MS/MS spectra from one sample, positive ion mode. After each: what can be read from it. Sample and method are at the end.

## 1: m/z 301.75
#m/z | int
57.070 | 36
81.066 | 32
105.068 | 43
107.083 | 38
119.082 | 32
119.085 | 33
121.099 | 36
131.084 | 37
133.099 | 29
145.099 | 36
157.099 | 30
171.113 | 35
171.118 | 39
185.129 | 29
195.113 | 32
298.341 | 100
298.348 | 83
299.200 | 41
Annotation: Small ions: 57.070 C4H9+. It comes off at 29.5 min.

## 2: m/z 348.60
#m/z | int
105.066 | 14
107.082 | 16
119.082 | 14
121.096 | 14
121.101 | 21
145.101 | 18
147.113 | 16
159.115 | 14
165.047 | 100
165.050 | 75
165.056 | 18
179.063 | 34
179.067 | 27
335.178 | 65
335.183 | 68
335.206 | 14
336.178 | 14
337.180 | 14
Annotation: Small ions: 147.113 C6H15N2O2+, 119.082 C4H11N2O2+, 107.082 C3H11N2O2+, 105.066 C3H9N2O2+. It comes off at 29.5 min.

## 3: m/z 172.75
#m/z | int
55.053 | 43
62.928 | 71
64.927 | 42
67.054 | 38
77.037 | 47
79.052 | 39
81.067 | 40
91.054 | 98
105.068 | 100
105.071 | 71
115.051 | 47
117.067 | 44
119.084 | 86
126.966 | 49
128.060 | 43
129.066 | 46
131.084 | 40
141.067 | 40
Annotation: Unknown. It comes off at 29.5 min.

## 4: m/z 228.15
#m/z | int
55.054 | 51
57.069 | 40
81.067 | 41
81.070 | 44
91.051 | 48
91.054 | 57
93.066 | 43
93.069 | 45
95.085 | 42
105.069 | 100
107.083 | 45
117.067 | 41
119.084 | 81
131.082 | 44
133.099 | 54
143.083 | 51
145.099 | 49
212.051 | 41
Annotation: Small ions: 95.085 C7H11+, 81.070 C6H9+, 55.054 C4H7+. It comes off at 29.5 min.

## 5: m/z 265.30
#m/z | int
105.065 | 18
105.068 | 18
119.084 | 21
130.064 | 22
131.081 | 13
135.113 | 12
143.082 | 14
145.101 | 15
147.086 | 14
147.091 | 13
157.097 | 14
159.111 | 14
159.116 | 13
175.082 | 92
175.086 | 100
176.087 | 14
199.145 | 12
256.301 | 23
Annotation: Not annotated. It comes off at 29.5 min.

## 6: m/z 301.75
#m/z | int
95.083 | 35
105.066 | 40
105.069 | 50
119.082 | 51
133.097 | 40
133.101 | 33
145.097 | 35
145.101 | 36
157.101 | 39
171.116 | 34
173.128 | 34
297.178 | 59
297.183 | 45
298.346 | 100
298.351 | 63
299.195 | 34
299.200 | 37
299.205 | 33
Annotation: Not annotated. It comes off at 29.5 min.

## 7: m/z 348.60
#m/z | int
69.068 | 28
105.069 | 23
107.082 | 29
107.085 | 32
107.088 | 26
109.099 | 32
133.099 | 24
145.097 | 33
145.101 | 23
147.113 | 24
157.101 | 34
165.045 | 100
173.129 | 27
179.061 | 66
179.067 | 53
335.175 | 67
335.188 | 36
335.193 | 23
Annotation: Small ions: 147.113 C6H15N2O2+, 107.082 C3H11N2O2+. It comes off at 29.5 min.

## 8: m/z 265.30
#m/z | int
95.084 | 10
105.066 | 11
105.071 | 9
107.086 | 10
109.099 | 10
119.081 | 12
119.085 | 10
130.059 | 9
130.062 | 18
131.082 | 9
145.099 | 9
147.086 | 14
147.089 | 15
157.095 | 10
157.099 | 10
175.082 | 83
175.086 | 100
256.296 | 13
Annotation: Unassigned. It comes off at 29.5 min.

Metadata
Study organism: Water
Study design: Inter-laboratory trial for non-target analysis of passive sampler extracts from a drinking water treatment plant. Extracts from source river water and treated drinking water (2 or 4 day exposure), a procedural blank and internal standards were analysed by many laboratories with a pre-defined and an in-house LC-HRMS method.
Preparation in this study: Passive sampler HLB disks freeze-dried, spiked with isotope-labelled standards, extracted with acetone, exchanged to methanol; reversed-phase LC-HRMS, pre-defined or in-house method.
Run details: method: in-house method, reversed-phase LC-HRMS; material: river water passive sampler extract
